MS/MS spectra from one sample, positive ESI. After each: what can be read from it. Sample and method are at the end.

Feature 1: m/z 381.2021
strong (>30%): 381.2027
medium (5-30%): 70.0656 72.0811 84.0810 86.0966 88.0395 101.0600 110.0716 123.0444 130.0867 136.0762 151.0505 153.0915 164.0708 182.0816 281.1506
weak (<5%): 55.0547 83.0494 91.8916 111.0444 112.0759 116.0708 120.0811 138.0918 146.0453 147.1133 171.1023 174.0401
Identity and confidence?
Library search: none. Ranked ion formulas (unconfirmed): C19H29N2O6+ (96% of fragment height). Top candidate: [M+H]+ of C19H28N2O6. Under C19H29N2O6+: fragment formulas: 281.1506 C14H21N2O4+, 182.0816 C9H12NO3+, 174.0401 C6H8NO5+, 171.1023 C9H15O3+, 164.0708 C9H10NO2+, 153.0915 C9H13O2+, 151.0505 C7H7N2O2+, 147.1133 C6H15N2O2+, 146.0453 C5H8NO4+, 138.0918 C8H12NO+, 136.0762 C8H10NO+, 130.0867 C6H12NO2+, 123.0444 C7H7O2+, 120.0811 C8H10N+, 116.0708 C5H10NO2+, 112.0759 C6H10NO+, 111.0444 C6H7O2+, 101.0600 C5H9O2+, 88.0395 C3H6NO2+, 86.0966 C5H12N+, 84.0810 C5H10N+, 83.0494 C5H7O+, 72.0811 C4H10N+, 70.0656 C4H8N+, 55.0547 C4H7+. Elutes at 2.3 min.

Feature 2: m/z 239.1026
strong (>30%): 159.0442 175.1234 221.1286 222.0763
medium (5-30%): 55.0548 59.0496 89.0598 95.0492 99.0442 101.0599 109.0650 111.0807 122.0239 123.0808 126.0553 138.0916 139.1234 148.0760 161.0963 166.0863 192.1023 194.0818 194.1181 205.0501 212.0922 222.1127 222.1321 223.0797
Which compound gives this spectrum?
The ion is C11H15N2O4+. A better scan would help confirm this. Estimated probability 0.96. Elutes at 2.4 min.
Peak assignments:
- m/z 55.0548 C4H7+
- m/z 59.0496 C3H7O+
- m/z 89.0598 C4H9O2+
- m/z 95.0492 C6H7O+
- m/z 99.0442 C5H7O2+
- m/z 101.0599 C5H9O2+
- m/z 109.0650 C7H9O+
- m/z 111.0807 C7H11O+
- m/z 122.0239 C6H4NO2+
- m/z 123.0808 C8H11O+
- m/z 126.0553 C6H8NO2+
- m/z 138.0916 C8H12NO+
- m/z 139.1234 C8H15N2+ (loss of C3O4)
- m/z 148.0760 C9H10NO+ (loss of C2H5NO3)
- m/z 159.0442 C10H7O2+ (loss of CH8N2O2)
- m/z 166.0863 C9H12NO2+ (loss of C2H3NO2)
- m/z 194.0818 C10H12NO3+ (loss of CH3NO)
- m/z 212.0922 C10H14NO4+ (loss of HCN)
- m/z 222.0763 C11H12NO4+ (loss of NH3)

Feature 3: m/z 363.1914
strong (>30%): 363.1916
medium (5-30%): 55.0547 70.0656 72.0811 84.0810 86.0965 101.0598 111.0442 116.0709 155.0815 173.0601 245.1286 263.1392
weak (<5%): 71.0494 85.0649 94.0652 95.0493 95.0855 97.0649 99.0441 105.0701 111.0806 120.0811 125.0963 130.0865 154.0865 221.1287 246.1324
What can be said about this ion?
Tentative composition C19H27N2O5+. Estimated probability 0.60. Elutes at 2.4 min.
Peak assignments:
- m/z 55.0547 C4H7+
- m/z 70.0656 C4H8N+
- m/z 71.0494 C4H7O+
- m/z 72.0811 C4H10N+
- m/z 84.0810 C5H10N+
- m/z 85.0649 C5H9O+
- m/z 86.0965 C5H12N+
- m/z 94.0652 C6H8N+
- m/z 95.0493 C6H7O+
- m/z 95.0855 C7H11+
- m/z 97.0649 C6H9O+
- m/z 99.0441 C5H7O2+
- m/z 101.0598 C5H9O2+
- m/z 105.0701 C8H9+
- m/z 111.0442 C6H7O2+
- m/z 111.0806 C7H11O+
- m/z 116.0709 C5H10NO2+
- m/z 120.0811 C8H10N+
- m/z 125.0963 C8H13O+
- m/z 130.0865 C6H12NO2+
- m/z 154.0865 C8H12NO2+
- m/z 155.0815 C7H11N2O2+
- m/z 173.0601 C11H9O2+
- m/z 221.1287 C12H17N2O2+
- m/z 245.1286 C14H17N2O2+
- m/z 263.1392 C14H19N2O3+
- m/z 363.1916 C19H27N2O5+ (precursor)
Chance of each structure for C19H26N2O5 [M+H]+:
- CC(C)(C)OC(=O)NC(Cc1ccccc1)C(=O)N1CCCC1C(=O)O, p=0.38
- other, p=0.62

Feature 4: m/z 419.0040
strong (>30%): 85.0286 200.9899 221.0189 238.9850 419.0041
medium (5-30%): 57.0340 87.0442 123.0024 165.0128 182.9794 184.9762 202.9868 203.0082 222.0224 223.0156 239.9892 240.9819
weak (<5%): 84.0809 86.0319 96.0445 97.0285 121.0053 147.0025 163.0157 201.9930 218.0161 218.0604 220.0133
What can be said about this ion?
Likely Sucralose, OCC1OC(OC2(CCl)OC(CCl)C(O)C2O)C(O)C(O)C1Cl or a close isomer (C12H19Cl3O8, [M+Na]+). Class: Organooxygen compounds. Estimated probability 0.86. Elutes at 2.4 min.
Peak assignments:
- m/z 57.0340 C3H5O+
- m/z 85.0286 C4H5O2+
- m/z 87.0442 C4H7O2+
- m/z 97.0285 C5H5O2+
- m/z 203.0082 C6H9ClNaO4+
- m/z 221.0189 C6H11ClNaO5+
- m/z 223.0156 C11H8ClO3+
- m/z 238.9850 C6H10Cl2NaO4+
- m/z 240.9819 C11H7Cl2O2+
- m/z 419.0041 C12H19Cl3NaO8+ (precursor)
Chance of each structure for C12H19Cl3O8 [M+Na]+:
- Sucralose, OCC1OC(OC2(CCl)OC(CCl)C(O)C2O)C(O)C(O)C1Cl, p=0.86
- other, p=0.14

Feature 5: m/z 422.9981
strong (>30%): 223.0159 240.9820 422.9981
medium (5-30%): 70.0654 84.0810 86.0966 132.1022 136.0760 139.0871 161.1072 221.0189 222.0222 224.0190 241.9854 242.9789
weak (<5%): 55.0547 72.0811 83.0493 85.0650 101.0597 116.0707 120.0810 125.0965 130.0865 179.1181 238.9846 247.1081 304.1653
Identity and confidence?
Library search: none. No formula scored well. Small ions: 161.1072 C10H13N2+, 139.0871 C7H11N2O+, 136.0760 C8H10NO+, 132.1022 C6H14NO2+, 130.0865 C6H12NO2+, 125.0965 C8H13O+, 120.0810 C8H10N+, 116.0707 C5H10NO2+, 101.0597 C5H9O2+, 86.0966 C5H12N+, 85.0650 C5H9O+, 84.0810 C5H10N+, 83.0493 C5H7O+, 72.0811 C4H10N+, 70.0654 C4H8N+, 55.0547 C4H7+. Elutes at 2.4 min.

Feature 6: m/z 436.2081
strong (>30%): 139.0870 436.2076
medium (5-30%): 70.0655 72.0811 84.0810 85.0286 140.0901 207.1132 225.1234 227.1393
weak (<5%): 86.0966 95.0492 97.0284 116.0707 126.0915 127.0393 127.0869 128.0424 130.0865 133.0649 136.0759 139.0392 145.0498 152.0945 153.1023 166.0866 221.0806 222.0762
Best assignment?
Ion C21H30N3O7+, likely [M+H]+ of C21H29N3O7; structure open. Class: Benzene and substituted derivatives. Estimated probability 0.82. Elutes at 2.5 min.
Peak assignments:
- m/z 70.0655 C4H8N+
- m/z 72.0811 C4H10N+
- m/z 84.0810 C5H10N+
- m/z 85.0286 C4H5O2+
- m/z 86.0966 C5H12N+
- m/z 133.0649 C9H9O+
- m/z 139.0392 C7H7O3+
- m/z 139.0870 C7H11N2O+
- m/z 145.0498 C6H9O4+
- m/z 207.1132 C11H15N2O2+
- m/z 225.1234 C11H17N2O3+
- m/z 227.1393 C11H19N2O3+
- m/z 436.2076 C21H30N3O7+ (precursor)
Chance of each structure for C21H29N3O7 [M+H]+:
- CC(C)c1[nH]nc(OC2OC(CO)C(O)C(O)C2O)c1Cc1ccc(CC(N)=O)cc1, p=0.31
- CC(=O)Nc1ccc(Cc2c(OC3OC(CO)C(O)C(O)C3O)n[nH]c2C(C)C)cc1, p=0.26
- other, p=0.43

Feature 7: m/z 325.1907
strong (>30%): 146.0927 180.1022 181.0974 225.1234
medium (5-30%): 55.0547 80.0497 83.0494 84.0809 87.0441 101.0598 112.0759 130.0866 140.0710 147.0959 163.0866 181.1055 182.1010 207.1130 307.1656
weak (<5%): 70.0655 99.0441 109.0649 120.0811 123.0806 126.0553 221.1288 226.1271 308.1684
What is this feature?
Tentative composition C20H25N2O2+. A better scan would help confirm this. Estimated probability 0.53. Elutes at 2.5 min.
Peak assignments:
- m/z 55.0547 C4H7+
- m/z 70.0655 C4H8N+
- m/z 80.0497 C5H6N+
- m/z 83.0494 C5H7O+
- m/z 84.0809 C5H10N+
- m/z 87.0441 C4H7O2+
- m/z 101.0598 C5H9O2+
- m/z 112.0759 C6H10NO+
- m/z 126.0553 C6H8NO2+
- m/z 130.0866 C6H12NO2+
- m/z 140.0710 C7H10NO2+
- m/z 163.0866 C9H11N2O+
- m/z 180.1022 C10H14NO2+
- m/z 181.0974 C9H13N2O2+
- m/z 207.1130 C11H15N2O2+

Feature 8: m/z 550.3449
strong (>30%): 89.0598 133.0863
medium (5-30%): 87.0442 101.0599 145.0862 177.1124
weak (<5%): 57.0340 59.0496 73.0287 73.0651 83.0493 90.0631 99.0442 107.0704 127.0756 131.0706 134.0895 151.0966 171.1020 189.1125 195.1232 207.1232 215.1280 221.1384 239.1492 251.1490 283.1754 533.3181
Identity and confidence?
Tentatively OCCOCCOCCOCC(COCCOCCO)(COCCOCCO)COCCOCCO or a related isomer (C23H48O13, [M+NH4]+). Estimated probability 0.52. Elutes at 2.6 min.
Peak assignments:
- m/z 57.0340 C3H5O+
- m/z 87.0442 C4H7O2+
- m/z 89.0598 C4H9O2+
- m/z 101.0599 C5H9O2+
- m/z 133.0863 C6H13O3+
- m/z 145.0862 C7H13O3+
- m/z 177.1124 C8H17O4+

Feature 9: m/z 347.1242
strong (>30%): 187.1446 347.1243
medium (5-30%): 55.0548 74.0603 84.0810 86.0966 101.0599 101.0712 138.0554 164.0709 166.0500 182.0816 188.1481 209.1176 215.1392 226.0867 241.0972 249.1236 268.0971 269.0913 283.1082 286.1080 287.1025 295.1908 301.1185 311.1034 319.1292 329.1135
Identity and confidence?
Tentative composition C17H19N2O6+. Estimated probability 0.78. Elutes at 2.6 min.
Peak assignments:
- m/z 55.0548 C4H7+
- m/z 74.0603 C3H8NO+
- m/z 84.0810 C5H10N+
- m/z 86.0966 C5H12N+
- m/z 101.0599 C5H9O2+
- m/z 101.0712 C4H9N2O+
- m/z 138.0554 C7H8NO2+
- m/z 164.0709 C9H10NO2+
- m/z 166.0500 C8H8NO3+
- m/z 182.0816 C9H12NO3+
- m/z 226.0867 C14H12NO2+
- m/z 241.0972 C14H13N2O2+
- m/z 249.1236 C13H17N2O3+ (loss of C4H2O3)
- m/z 268.0971 C16H14NO3+ (loss of CH5NO3)
- m/z 283.1082 C16H15N2O3+ (loss of CH2O2 + H2O)
- m/z 286.1080 C16H16NO4+ (loss of CH3NO2)
- m/z 287.1025 C15H15N2O4+ (loss of C2H4O2)
- m/z 301.1185 C16H17N2O4+ (loss of CH2O2)
- m/z 311.1034 C17H15N2O4+ (loss of 2 H2O)
- m/z 319.1292 C16H19N2O5+ (loss of CO)
- m/z 329.1135 C17H17N2O5+ (loss of H2O)
- m/z 347.1243 C17H19N2O6+ (precursor)

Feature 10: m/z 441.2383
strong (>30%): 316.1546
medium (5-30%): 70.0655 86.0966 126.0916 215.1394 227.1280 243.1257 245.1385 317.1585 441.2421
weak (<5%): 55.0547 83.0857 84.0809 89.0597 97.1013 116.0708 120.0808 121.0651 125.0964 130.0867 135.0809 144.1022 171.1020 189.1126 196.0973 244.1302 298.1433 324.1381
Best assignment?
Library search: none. Ranked ion formulas (unconfirmed): C25H33N2O5+ (92% of fragment height). Under C25H33N2O5+: peaks explained: 324.1381 C23H18NO+, 316.1546 C18H22NO4+, 245.1385 C12H21O5+, 227.1280 C12H19O4+, 215.1394 C10H19N2O3+, 126.0916 C7H12NO+, 125.0964 C8H13O+, 86.0966 C5H12N+, 84.0809 C5H10N+, 83.0857 C6H11+, 70.0655 C4H8N+. Elutes at 2.7 min.

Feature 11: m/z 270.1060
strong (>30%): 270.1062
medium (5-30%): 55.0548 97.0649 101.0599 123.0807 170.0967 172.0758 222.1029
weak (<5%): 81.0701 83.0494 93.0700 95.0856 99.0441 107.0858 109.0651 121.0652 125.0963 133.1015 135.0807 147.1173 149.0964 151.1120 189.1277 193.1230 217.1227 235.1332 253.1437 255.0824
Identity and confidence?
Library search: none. No formula scored well. Precursor loses CH4S to 222.1029. Small ions: 170.0967 C12H12N+, 101.0599 C5H9O2+, 99.0441 C5H7O2+, 83.0494 C5H7O+, 55.0548 C4H7+. Elutes at 2.8 min.

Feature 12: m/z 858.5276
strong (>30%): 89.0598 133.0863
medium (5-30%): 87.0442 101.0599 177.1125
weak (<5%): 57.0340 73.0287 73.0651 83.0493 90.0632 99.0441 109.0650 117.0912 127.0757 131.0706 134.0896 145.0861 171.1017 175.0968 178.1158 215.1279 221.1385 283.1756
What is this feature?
Tentative composition C37H80NO20+. Estimated probability 0.69. Elutes at 3.0 min.
Peak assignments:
- m/z 87.0442 C4H7O2+
- m/z 89.0598 C4H9O2+
- m/z 101.0599 C5H9O2+
- m/z 133.0863 C6H13O3+
- m/z 177.1125 C8H17O4+

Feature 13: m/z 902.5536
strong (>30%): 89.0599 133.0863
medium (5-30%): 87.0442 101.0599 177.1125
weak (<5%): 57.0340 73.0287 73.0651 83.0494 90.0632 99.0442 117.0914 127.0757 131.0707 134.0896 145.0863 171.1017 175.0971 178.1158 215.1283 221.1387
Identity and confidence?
Tentative composition C39H84NO21+. Estimated probability 0.61. Elutes at 3.0 min.
Peak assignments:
- m/z 87.0442 C4H7O2+
- m/z 89.0599 C4H9O2+
- m/z 101.0599 C5H9O2+
- m/z 131.0707 C6H11O3+
- m/z 133.0863 C6H13O3+
- m/z 177.1125 C8H17O4+

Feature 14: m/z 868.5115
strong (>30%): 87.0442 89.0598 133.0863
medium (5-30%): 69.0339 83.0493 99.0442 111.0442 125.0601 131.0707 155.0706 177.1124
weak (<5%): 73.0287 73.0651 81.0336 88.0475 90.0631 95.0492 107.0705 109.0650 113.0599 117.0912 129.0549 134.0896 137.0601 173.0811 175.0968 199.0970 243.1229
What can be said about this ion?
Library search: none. No formula scored well. Small ions: 155.0706 C8H11O3+, 133.0863 C6H13O3+, 131.0707 C6H11O3+, 125.0601 C7H9O2+, 111.0442 C6H7O2+, 99.0442 C5H7O2+, 89.0598 C4H9O2+, 87.0442 C4H7O2+, 83.0493 C5H7O+, 69.0339 C4H5O+. Elutes at 3.0 min.

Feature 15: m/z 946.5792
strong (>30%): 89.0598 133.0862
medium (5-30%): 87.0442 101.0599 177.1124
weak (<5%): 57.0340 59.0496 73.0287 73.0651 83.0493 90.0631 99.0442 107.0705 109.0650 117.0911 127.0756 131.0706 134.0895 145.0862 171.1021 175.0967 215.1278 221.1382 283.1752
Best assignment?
Ion C41H88NO22+, likely [M+NH4]+ of C41H84O22; structure open. Estimated probability 0.74. Elutes at 3.0 min.
Peak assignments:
- m/z 87.0442 C4H7O2+
- m/z 89.0598 C4H9O2+
- m/z 101.0599 C5H9O2+
- m/z 131.0706 C6H11O3+
- m/z 133.0862 C6H13O3+
- m/z 145.0862 C7H13O3+
- m/z 177.1124 C8H17O4+

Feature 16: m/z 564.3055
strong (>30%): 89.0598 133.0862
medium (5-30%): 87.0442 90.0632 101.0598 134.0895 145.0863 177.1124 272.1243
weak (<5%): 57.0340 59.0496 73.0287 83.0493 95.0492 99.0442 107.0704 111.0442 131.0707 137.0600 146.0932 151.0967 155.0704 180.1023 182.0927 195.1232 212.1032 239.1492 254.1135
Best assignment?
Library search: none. No formula scored well. Small ions: 145.0863 C7H13O3+, 133.0862 C6H13O3+, 101.0598 C5H9O2+, 89.0598 C4H9O2+, 87.0442 C4H7O2+. Elutes at 3.0 min.

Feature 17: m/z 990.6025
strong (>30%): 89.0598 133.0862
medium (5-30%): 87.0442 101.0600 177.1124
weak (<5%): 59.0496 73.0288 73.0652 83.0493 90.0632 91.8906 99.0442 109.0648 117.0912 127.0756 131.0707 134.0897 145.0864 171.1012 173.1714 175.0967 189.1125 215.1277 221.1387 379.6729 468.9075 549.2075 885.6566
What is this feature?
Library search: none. No formula scored well. Small ions: 133.0862 C6H13O3+, 101.0600 C5H9O2+, 89.0598 C4H9O2+, 87.0442 C4H7O2+. Elutes at 3.0 min.

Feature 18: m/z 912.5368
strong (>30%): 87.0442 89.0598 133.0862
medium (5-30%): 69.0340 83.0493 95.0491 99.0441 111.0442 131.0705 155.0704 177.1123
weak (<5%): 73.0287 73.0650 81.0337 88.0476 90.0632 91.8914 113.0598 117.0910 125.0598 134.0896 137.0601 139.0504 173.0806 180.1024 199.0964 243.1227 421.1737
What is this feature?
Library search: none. No formula scored well. Small ions: 155.0704 C8H11O3+, 133.0862 C6H13O3+, 131.0705 C6H11O3+, 111.0442 C6H7O2+, 99.0441 C5H7O2+, 95.0491 C6H7O+, 89.0598 C4H9O2+, 87.0442 C4H7O2+, 83.0493 C5H7O+, 69.0340 C4H5O+. Elutes at 3.1 min.

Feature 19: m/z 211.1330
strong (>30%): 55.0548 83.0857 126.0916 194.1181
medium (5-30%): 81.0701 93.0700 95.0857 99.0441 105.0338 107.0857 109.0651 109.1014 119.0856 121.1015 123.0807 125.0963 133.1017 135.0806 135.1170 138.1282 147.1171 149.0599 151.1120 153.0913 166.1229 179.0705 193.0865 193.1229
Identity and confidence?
Ion C12H19O3+, likely [M+H]+ of C12H18O3; structure open. Estimated probability 1.00. Elutes at 3.1 min.
Peak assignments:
- m/z 55.0548 C4H7+
- m/z 81.0701 C6H9+
- m/z 83.0857 C6H11+
- m/z 93.0700 C7H9+
- m/z 95.0857 C7H11+
- m/z 99.0441 C5H7O2+
- m/z 105.0338 C7H5O+
- m/z 107.0857 C8H11+
- m/z 109.0651 C7H9O+
- m/z 109.1014 C8H13+
- m/z 119.0856 C9H11+ (loss of C3H8O3)
- m/z 121.1015 C9H13+ (loss of C3H6O3)
- m/z 123.0807 C8H11O+ (loss of C4H8O2)
- m/z 125.0963 C8H13O+ (loss of C4H6O2)
- m/z 133.1017 C10H13+ (loss of C2H6O3)
- m/z 135.0806 C9H11O+ (loss of C3H8O2)
- m/z 135.1170 C10H15+ (loss of C2H4O3)
- m/z 147.1171 C11H15+ (loss of CH2O2 + H2O)
- m/z 149.0599 C9H9O2+ (loss of C3H10O)
- m/z 151.1120 C10H15O+ (loss of C2H4O2)
- m/z 153.0913 C9H13O2+ (loss of C3H6O)
- m/z 193.1229 C12H17O2+ (loss of H2O)
Chance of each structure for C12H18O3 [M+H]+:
- Jasmonic acid, CCC=CCC1C(=O)CCC1CC(=O)O, p=0.12
- other, p=0.88

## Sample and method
Species: Homo sapiens
Instrument: Q Exactive
Study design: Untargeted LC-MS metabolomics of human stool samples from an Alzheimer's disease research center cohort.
Material: stool
Title: U19 Stanford ADRC Samples
Tags: metabolomics, stool samples
